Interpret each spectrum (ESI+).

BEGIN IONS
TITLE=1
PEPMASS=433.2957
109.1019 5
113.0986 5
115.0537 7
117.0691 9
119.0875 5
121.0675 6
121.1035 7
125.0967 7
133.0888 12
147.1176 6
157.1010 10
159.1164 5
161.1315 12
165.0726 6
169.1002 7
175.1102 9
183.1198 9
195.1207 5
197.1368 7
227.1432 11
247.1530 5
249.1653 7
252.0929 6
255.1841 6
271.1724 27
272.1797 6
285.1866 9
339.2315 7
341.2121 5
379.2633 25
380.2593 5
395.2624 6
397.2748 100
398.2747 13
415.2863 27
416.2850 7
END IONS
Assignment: Composition C26H41O5+; not identified further. Retention time: 3.0 min.

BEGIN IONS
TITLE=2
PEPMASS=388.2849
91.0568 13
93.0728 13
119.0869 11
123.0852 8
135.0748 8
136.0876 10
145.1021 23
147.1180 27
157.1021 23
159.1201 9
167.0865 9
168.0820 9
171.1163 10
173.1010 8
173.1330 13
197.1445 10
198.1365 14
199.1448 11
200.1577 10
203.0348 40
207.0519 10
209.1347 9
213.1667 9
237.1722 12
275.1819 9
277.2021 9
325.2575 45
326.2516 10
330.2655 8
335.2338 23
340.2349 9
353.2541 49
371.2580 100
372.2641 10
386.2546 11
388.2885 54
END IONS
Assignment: Fragments with one fitting formula: 173.1330 C13H17+, 157.1021 C12H13+, 147.1180 C11H15+, 145.1021 C11H13+, 136.0876 C7H10N3+, 119.0869 C9H11+. No formula scored well. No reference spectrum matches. Retention time: 3.4 min.

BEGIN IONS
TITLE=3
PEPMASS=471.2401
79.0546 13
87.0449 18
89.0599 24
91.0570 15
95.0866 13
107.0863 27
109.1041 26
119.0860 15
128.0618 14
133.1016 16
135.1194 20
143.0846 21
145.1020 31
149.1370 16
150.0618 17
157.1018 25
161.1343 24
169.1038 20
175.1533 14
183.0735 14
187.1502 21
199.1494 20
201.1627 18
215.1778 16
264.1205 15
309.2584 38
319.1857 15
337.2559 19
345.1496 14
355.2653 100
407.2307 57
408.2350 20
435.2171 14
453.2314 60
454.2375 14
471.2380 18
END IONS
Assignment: Ion formula probably C24H39O7S+. A better scan would help confirm this. Retention time: 3.0 min.

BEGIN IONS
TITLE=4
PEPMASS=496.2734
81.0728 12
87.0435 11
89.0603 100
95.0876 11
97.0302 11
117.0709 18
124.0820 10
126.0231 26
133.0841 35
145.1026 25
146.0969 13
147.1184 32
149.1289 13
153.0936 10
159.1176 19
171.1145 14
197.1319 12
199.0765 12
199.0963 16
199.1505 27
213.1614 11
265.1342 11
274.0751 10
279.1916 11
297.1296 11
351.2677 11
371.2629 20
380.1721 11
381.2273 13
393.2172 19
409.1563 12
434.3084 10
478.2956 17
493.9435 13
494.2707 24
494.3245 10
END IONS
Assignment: Fragments with one fitting formula: 171.1145 C8H15N2O2+, 159.1176 C12H15+, 149.1289 C6H17N2O2+, 147.1184 C11H15+, 146.0969 C10H12N+, 145.1026 C11H13+, 117.0709 C9H9+, 89.0603 C4H9O2+. Commonly read as 89.0603 (polyethylene glycol unit), though other structures fit. No formula scored well. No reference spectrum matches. Retention time: 3.0 min.

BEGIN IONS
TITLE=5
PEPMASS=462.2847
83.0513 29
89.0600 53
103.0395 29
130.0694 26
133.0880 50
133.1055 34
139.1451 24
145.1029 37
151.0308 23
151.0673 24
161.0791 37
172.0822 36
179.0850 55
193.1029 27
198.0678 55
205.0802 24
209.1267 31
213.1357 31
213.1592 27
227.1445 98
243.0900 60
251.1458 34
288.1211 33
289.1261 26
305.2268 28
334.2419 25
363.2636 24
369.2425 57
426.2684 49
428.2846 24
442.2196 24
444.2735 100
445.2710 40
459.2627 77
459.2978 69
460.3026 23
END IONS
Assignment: Fragments with one fitting formula: 103.0395 C4H7O3+, 89.0600 C4H9O2+. Commonly read as 89.0600 (polyethylene glycol unit), though other structures fit. No formula scored well. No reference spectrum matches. Retention time: 3.0 min.

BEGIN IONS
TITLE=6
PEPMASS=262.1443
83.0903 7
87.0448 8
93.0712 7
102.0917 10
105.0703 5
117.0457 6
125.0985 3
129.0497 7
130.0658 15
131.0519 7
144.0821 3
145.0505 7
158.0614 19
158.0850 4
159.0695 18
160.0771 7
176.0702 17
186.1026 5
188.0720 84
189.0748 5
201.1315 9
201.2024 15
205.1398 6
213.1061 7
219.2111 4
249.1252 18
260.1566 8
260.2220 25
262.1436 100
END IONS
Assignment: Ranked ion formulas (unconfirmed): C15H20NO3+ (score 0.61, explains 46%). Assuming C15H20NO3+: fragments: 188.0720 C11H10NO2+, 160.0771 C10H10NO+, 158.0614 C10H8NO+, 144.0821 C10H10N+, 130.0658 C9H8N+, 105.0703 C8H9+, 102.0917 C5H12NO+, 93.0712 C7H9+, 87.0448 C4H7O2+. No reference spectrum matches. Retention time: 3.0 min.

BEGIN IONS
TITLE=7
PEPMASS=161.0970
77.0402 1
79.0571 3
91.0541 4 C7H7+
93.0686 1
95.0486 2
103.0571 2
105.0543 3
105.0708 22 C8H9+
107.0875 2
109.0245 2
115.0556 6 C9H7+
116.0617 1
117.0383 1
117.0699 2 C9H9+
117.9827 1
118.0803 1
119.0900 5
120.0580 1
121.0087 2
122.0744 4 C8H10O+•
128.0649 3
131.0506 7 C9H7O+
131.0869 10 C10H11+
133.1022 25 C10H13+
134.1071 2
135.0845 3
137.9918 1
143.0851 4
145.0679 3
145.8837 1
146.0726 12
147.0812 1 C10H11O+
159.0831 2
159.1063 1
161.0975 100 C11H13O+ precursor
END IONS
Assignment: Composition C11H13O+; not identified further. A better scan would help confirm this. (p = 0.91). Retention time: 3.1 min.

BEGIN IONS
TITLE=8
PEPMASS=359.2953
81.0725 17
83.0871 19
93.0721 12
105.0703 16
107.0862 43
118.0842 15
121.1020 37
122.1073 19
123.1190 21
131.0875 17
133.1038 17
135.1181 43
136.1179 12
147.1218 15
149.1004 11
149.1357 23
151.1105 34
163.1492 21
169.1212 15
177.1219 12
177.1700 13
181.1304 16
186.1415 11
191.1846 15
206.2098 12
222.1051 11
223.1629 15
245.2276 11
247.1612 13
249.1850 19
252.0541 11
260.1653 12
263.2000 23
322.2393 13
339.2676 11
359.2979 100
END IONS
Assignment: Composition C24H39O2+; not identified further. Retention time: 3.5 min.

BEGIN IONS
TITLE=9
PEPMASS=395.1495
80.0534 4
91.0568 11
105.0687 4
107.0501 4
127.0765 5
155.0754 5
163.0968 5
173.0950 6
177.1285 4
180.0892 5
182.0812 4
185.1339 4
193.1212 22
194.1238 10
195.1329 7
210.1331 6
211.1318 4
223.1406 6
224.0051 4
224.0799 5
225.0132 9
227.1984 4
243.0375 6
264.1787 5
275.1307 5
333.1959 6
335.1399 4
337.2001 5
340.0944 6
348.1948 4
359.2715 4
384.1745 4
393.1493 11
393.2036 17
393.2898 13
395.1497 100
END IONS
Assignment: Fragments with one fitting formula: 127.0765 C7H11O2+, 107.0501 C7H7O+. No formula scored well. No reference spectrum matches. Retention time: 3.4 min.

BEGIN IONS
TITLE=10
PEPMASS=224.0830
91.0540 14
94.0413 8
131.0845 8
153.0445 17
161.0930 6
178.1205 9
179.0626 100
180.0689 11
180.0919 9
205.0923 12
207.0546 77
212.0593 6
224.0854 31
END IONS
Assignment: Losses from the precursor: CH3NO to 179.0626. Fragments with one fitting formula: 161.0930 C6H13N2O3+. No formula scored well. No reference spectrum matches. Retention time: 2.9 min.

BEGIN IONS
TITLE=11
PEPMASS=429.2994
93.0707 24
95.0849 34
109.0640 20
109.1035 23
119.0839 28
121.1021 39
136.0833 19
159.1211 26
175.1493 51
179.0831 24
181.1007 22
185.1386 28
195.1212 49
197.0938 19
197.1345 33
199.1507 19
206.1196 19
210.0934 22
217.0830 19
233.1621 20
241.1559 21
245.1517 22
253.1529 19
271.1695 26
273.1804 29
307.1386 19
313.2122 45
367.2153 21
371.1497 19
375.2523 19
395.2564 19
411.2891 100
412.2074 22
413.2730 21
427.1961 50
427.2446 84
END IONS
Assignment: Ion formula probably C27H41O4+. This ion alone may not settle the call. Much of the strong signal is not assigned to this ion. Retention time: 3.2 min.

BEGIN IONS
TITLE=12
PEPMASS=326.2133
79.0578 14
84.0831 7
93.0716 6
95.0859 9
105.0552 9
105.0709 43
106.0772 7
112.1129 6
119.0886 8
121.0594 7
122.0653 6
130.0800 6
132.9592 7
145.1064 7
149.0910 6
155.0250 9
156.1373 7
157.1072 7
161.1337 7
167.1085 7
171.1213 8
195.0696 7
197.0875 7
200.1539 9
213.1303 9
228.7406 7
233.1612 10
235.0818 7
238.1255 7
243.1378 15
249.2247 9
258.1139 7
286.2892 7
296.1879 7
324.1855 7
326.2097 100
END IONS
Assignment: Fragments with one fitting formula: 161.1337 C12H17+, 112.1129 C7H14N+, 105.0709 C8H9+, 105.0552 C4H9O3+, 95.0859 C7H11+. No formula scored well. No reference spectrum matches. Retention time: 3.0 min.

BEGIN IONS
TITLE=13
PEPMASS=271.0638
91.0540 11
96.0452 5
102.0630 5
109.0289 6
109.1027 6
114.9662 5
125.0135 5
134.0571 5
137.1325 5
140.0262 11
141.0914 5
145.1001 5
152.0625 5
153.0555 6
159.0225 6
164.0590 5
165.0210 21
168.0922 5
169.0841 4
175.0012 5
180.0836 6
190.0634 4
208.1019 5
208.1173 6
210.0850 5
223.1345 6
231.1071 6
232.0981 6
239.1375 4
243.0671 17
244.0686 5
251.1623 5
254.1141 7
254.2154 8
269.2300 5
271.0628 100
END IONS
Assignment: Fragments with one fitting formula: 153.0555 C8H9O3+, 109.0289 C6H5O2+. No formula scored well. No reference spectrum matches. Retention time: 3.1 min.

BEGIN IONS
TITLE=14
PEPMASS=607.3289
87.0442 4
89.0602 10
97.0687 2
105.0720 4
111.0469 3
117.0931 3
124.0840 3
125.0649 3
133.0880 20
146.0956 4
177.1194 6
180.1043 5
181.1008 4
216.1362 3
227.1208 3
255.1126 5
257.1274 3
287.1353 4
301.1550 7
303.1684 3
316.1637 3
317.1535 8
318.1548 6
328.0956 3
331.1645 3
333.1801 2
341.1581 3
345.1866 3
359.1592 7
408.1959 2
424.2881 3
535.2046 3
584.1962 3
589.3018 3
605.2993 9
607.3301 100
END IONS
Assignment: Fragments with one fitting formula: 89.0602 C4H9O2+, 87.0442 C4H7O2+. Commonly read as 89.0602 (polyethylene glycol unit), though other structures fit. No formula scored well. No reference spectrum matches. Retention time: 2.9 min.

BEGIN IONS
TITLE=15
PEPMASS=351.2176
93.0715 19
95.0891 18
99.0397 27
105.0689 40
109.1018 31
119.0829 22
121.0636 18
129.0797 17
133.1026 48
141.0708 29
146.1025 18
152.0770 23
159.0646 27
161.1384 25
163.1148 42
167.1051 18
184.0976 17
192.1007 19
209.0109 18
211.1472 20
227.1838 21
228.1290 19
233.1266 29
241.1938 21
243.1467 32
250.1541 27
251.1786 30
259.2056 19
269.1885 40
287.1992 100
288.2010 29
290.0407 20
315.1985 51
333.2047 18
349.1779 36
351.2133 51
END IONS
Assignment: Losses from the precursor: 2 H2O to 315.1985. Fragments with one fitting formula: 141.0708 C11H9+, 133.1026 C10H13+, 119.0829 C4H11N2O2+, 109.1018 C8H13+. No formula scored well. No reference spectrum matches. Retention time: 2.9 min.

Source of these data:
Organism: Homo sapiens
Instrument: maXis
Study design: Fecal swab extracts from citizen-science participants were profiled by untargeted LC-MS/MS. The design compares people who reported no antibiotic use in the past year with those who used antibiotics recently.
Material: feces (swab extract)
Method: RP C18 LC-MS/MS positive, maXis qTOF
Extract: 90% ethanol
Study: AMG 500 antibiotics 09222016
Repository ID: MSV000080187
